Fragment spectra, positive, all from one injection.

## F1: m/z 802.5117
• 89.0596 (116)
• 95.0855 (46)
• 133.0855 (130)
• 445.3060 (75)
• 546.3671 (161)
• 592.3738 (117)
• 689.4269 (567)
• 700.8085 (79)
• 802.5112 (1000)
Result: Low-mass fragments fit 95.0855 C7H11+, 89.0596 C4H9O2+. Commonly read as 89.0596 (polyethylene glycol unit), though other structures fit. Observed at 666 s.

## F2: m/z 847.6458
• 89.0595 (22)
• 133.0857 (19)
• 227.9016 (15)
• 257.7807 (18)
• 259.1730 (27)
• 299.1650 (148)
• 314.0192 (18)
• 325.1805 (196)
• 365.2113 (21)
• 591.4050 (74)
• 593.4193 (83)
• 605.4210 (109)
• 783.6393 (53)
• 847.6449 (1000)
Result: Low-mass fragments fit 133.0857 C6H13O3+, 89.0595 C4H9O2+. Observed at 706 s.

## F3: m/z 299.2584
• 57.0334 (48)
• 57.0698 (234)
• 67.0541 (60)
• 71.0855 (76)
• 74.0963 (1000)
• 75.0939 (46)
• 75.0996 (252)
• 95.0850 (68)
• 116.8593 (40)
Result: Composition C18H35O3+; not identified further. This scan alone may not settle the call. Some main peaks are unassigned, so the spectrum may be mixed. Observed at 584 s.

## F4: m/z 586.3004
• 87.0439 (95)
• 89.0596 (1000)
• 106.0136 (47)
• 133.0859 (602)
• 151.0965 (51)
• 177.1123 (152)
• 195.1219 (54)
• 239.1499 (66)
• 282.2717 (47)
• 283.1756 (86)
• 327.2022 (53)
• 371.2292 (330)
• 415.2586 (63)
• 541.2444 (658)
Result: Tentative formulas, best first: C32H44NO9+ 0.14. Low-mass fragments fit 151.0965 C6H15O4+, 133.0859 C6H13O3+, 89.0596 C4H9O2+, 87.0439 C4H7O2+. Commonly read as 133.0859 (polyethylene glycol unit), 89.0596 (polyethylene glycol unit), though other structures fit. Observed at 594 s.

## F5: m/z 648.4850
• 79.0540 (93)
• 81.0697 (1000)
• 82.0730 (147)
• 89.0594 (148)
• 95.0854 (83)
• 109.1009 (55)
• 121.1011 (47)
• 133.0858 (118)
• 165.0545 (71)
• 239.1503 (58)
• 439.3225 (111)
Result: Low-mass fragments fit 133.0858 C6H13O3+, 109.1009 C8H13+, 95.0854 C7H11+, 89.0594 C4H9O2+, 81.0697 C6H9+, 79.0540 C6H7+. Observed at 706 s.

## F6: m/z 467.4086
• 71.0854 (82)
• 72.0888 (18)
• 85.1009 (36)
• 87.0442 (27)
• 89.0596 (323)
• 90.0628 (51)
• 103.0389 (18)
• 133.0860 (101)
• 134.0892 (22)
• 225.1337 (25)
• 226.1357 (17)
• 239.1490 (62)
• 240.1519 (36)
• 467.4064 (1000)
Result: Low-mass fragments fit 133.0860 C6H13O3+, 103.0389 C4H7O3+, 89.0596 C4H9O2+, 87.0442 C4H7O2+, 85.1009 C6H13+, 71.0854 C5H11+. Commonly read as 133.0860 (polyethylene glycol unit), 89.0596 (polyethylene glycol unit), though other structures fit. Observed at 694 s.

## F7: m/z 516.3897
• 71.0855 (132) C5H11+
• 85.1012 (126) C6H13+
• 89.0597 (1000)
• 120.9661 (133)
• 121.0648 (518) C8H9O+
• 133.0860 (605)
• 165.0912 (407) C10H13O2+
• 195.0030 (178)
• 261.2213 (238) C18H29O+
• 305.2478 (329)
• 353.3049 (380) C22H41O3+
• 359.2063 (479) C18H31O7+
• 455.2527 (156)
• 473.2633 (555)
Result: [M+NH4]+ of C28H50O7; a weak lead is CCCCCCCCCCc1ccc(OCCOCCOCCOCCOCCOCCO)cc1 or something close to it. Estimated probability 0.52. Observed at 650 s.
Ranked candidates for C28H50O7 [M+NH4]+: 0.30 CCCCCCCCCCc1ccc(OCCOCCOCCOCCOCCOCCO)cc1; 0.03 CCCCCCCC(C)(C)c1ccc(OCCOCCOCCOCCOCCOCCO)cc1 (in silico); 0.67 something else

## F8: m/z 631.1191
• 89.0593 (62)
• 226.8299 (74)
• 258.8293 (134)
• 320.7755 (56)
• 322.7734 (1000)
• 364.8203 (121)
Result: Reads as inorganic or metal-containing ion. Estimated probability 0.80. Observed at 584 s.

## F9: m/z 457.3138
• 217.1044 (77) C8H18NaO5+
• 275.1104 (1000) C10H20NaO7+
• 399.3096 (72)
• 457.3139 (703) C23H46NaO7+ precursor
Result: Likely formula C23H46O7 ([M+Na]+, ion C23H46NaO7+). This scan alone may not settle the call. Estimated probability 0.89. Observed at 661 s.
Ranked candidates for C23H46O7 [M+Na]+: 0.21 CCCCCCCCCCCCCOCCOCCOCCOCCOCC(=O)O; 0.79 something else

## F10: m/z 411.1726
• 89.0592 (43)
• 233.0375 (47)
• 327.0344 (54)
• 327.0783 (1000) C18H16O4P+
• 369.1258 (388) C21H22O4P+
• 411.1726 (175) C24H28O4P+ precursor
Result: Likely formula C24H27O4P ([M+H]+, ion C24H28O4P+). Estimated probability 0.97. Observed at 664 s.
Ranked candidates for C24H27O4P [M+H]+: 0.18 Bis(2-isopropylphenyl) phenyl phosphate, CC(C)c1ccccc1OP(=O)(Oc1ccccc1)Oc1ccccc1C(C)C; 0.82 something else

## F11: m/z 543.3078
• 89.0596 (530)
• 90.0631 (75)
• 128.0316 (165) C3H7NNaO3+
• 131.0137 (96) C3H8NaO2S+
• 133.0859 (217)
• 173.0246 (434) C5H10NaO3S+
• 201.0192 (74) C6H10NaO4S+
• 218.0469 (148)
• 283.1768 (83)
• 328.2071 (94)
• 435.2850 (77) C24H39N2O5+
• 438.2663 (382)
• 456.2775 (306) C24H42NO5S+
• 543.3094 (1000) C25H48N2NaO7S+ precursor
Result: Likely formula C25H48N2O7S ([M+Na]+, ion C25H48N2NaO7S+). Another ion of the same compound would help confirm this. Estimated probability 0.82. Observed at 619 s.

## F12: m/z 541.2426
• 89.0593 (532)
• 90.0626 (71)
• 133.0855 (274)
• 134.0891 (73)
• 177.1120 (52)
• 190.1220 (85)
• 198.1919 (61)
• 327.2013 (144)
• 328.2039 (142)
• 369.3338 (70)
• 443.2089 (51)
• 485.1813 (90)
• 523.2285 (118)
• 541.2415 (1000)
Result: Tentative formulas, best first: C30H37O9+ 0.86. If C30H37O9+: peaks explained: 485.1813 C26H29O9+, 177.1120 C8H17O4+, 133.0855 C6H13O3+, 89.0593 C4H9O2+. Observed at 594 s.

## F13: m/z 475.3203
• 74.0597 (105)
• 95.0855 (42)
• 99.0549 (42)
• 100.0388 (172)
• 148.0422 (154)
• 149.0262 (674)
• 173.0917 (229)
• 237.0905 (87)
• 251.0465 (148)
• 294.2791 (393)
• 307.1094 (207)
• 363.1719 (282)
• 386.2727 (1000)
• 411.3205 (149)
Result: Tentative formulas, best first: C24H47N2O5S+ 0.30. Low-mass fragments fit 173.0917 C7H13N2O3+, 100.0388 C4H6NO2+, 74.0597 C3H8NO+. Observed at 636 s.

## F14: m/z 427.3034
• 86.0957 (877) C5H12N+
• 231.0825 (170) C6H11N6O4+
• 427.3005 (1000) C20H39N6O4+ precursor
Result: [M+H]+ of C20H38N6O4; a weak lead is leupeptin, CC(=O)NC(CC(C)C)C(=O)NC(CC(C)C)C(=O)NC(C=O)CCCNC(=N)N or something close to it. Estimated probability 0.61. Observed at 675 s.
Ranked candidates for C20H38N6O4 [M+H]+: 0.61 leupeptin, CC(=O)NC(CC(C)C)C(=O)NC(CC(C)C)C(=O)NC(C=O)CCCNC(=N)N; 0.39 something else

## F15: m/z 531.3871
• 73.0282 (210) C3H5O2+
• 89.0592 (1000)
• 131.0182 (104)
• 133.0857 (211)
• 151.0959 (959) C6H15O4+
• 332.2711 (99)
• 481.2615 (120)
Result: Likely formula C27H56O8 ([M+Na]+, ion C27H56NaO8+). Another ion of the same compound would help confirm this. Estimated probability 0.76. Observed at 710 s.

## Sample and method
Source: Escherichia coli
Acquired on: Orbitrap ID-X
Preparation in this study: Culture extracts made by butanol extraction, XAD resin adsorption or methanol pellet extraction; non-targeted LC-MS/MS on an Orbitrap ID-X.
Extract: methanol pellet extraction
Medium: LB
Method: Orbitrap ID-X LC-MS/MS
Project: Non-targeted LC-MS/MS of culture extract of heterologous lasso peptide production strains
